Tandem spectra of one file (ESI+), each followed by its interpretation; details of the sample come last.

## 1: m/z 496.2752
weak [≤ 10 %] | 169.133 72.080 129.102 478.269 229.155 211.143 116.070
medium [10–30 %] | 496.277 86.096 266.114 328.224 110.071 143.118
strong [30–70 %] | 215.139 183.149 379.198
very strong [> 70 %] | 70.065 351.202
Ion C23H38N5O7+, likely [M+H]+ of C23H37N5O7; structure open. Class: Polypeptides. Confidence 0.89. Eluted at 287 s.
Peak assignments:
70.065: C4H8N+
72.080: C4H10N+
86.096: C5H12N+
110.071: C5H8N3+
116.070: C5H10NO2+
129.102: C6H13N2O+
143.118: C7H15N2O+
169.133: C9H17N2O+
183.149: C10H19N2O+
211.143: C11H19N2O2+
215.139: C10H19N2O3+
229.155: C11H21N2O3+
266.114: C12H16N3O4+
351.202: C17H27N4O4+
379.198: C18H27N4O5+
496.277: C23H38N5O7+ precursor
Ranked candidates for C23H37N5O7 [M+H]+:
CCC(C)C(NC(=O)C1CCCN1C(=O)CNC(=O)C1CCC(=O)N1)C(=O)NC(C(=O)O)C(C)C (in silico), p=0.08
CC(C)CC(NC(=O)C1CCCN1C(=O)CNC(=O)C1CCC(=O)N1)C(=O)NC(C(=O)O)C(C)C (in silico), p=0.06
something else, p=0.86

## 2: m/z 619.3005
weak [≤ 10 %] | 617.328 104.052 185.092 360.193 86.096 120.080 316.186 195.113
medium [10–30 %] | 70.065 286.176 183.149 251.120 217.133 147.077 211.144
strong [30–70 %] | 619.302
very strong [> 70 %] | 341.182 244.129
Small ions: 147.077 C5H11N2O3+, 120.080 C8H10N+, 86.096 C5H12N+, 70.065 C4H8N+. Often a marker: 70.065 (proline immonium); isomers are possible. Eluted at 245 s.

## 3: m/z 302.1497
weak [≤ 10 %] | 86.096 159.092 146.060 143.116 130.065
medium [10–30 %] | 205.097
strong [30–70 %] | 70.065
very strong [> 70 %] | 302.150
[M+H]+ of C16H19N3O3; a weak lead is prolyltryptophan, O=C(O)C(Cc1c[nH]c2ccccc12)NC(=O)C1CCCN1 or something close to it. Class: Carboxylic acids and derivatives. Confidence 0.64. Eluted at 108 s.
Peak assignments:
70.065: C4H8N+
86.096: C5H12N+
130.065: C9H8N+
146.060: C9H8NO+
159.092: C10H11N2+
205.097: C11H13N2O2+
302.150: C16H20N3O3+ precursor
Ranked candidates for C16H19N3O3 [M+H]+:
prolyltryptophan, O=C(O)C(Cc1c[nH]c2ccccc12)NC(=O)C1CCCN1, p=0.64
something else, p=0.36

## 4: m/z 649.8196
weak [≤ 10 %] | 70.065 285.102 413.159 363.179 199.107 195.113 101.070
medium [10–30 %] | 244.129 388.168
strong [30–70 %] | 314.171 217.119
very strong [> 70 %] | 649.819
Small ions: 101.070 C4H9N2O+, 70.065 C4H8N+. Eluted at 121 s.

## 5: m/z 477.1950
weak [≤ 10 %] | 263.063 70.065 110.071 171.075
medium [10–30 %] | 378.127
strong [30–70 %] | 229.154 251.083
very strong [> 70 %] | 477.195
Ion C20H30N4NaO8+, likely [M+Na]+ of C20H30N4O8; structure open. Confidence 0.89. Eluted at 178 s.
Peak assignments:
70.065: C4H8N+
110.071: C5H8N3+
171.075: C7H11N2O3+
229.154: C11H21N2O3+
263.063: C10H12N2NaO5+
378.127: C15H21N3NaO7+
477.195: C20H30N4NaO8+ precursor
Ranked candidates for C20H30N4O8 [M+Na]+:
CC(C)C(NC(=O)C1CCCN1C(=O)C(CCC(=O)O)NC(=O)C1CCC(=O)N1)C(=O)O (in silico), p=0.15
something else, p=0.85

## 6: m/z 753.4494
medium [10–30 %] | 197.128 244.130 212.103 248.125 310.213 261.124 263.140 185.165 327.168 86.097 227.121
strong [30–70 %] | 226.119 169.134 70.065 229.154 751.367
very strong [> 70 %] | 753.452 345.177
Ion formula probably C35H61N8O10+. Confidence 0.58. Eluted at 269 s.
Peak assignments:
70.065: C4H8N+
86.097: C5H12N+
169.134: C9H17N2O+
185.165: C10H21N2O+
197.128: C10H17N2O2+
212.103: C9H14N3O3+
226.119: C12H18O4+•
229.154: C11H21N2O3+
244.130: C11H14N7+
248.125: C10H14N7O+
261.124: C14H17N2O3+
310.213: C18H30O4+•
327.168: C15H19N8O+
753.452: C35H61N8O10+ precursor

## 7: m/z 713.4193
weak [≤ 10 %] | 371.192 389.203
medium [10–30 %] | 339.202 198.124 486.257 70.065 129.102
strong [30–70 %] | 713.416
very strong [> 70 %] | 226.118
Ion formula probably C32H57N8O10+. Confidence 0.59. Eluted at 164 s.
Peak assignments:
70.065: C4H8N+
129.102: C6H13N2O+
198.124: C9H16N3O2+
226.118: C10H16N3O3+
486.257: C23H38N2O9+•
713.416: C32H57N8O10+ precursor

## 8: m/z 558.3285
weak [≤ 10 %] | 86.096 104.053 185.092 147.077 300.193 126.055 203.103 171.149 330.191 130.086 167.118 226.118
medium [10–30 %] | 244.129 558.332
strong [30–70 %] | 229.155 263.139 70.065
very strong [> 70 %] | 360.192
[M+H]+ of C29H43N5O6; a weak lead is CC(C)C(N)C(=O)NC(C(=O)N1CCCC1C(=O)N1CCCC1C(=O)NC(Cc1ccccc1)C(=O)O)C(C)C or something close to it. Class: Polypeptides. Confidence 0.58. Eluted at 250 s.
Peak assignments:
70.065: C4H8N+
86.096: C5H12N+
126.055: C6H8NO2+
147.077: C5H11N2O3+
171.149: C9H19N2O+
185.092: C8H13N2O3+
203.103: C8H15N2O4+
229.155: C11H21N2O3+
244.129: C10H18N3O4+
360.192: C21H28O5+•
558.332: C29H44N5O6+ precursor
Ranked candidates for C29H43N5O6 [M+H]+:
CC(C)C(N)C(=O)NC(C(=O)N1CCCC1C(=O)N1CCCC1C(=O)NC(Cc1ccccc1)C(=O)O)C(C)C, p=0.58
something else, p=0.42

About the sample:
Instrument: impact II
Extract: C18 solid-phase extraction
Run type: medium control
Medium: LB
Time: 24 h
Dose: 30 uM
Study: Burkholderia trimethoprim SCFM2vsLB
Repository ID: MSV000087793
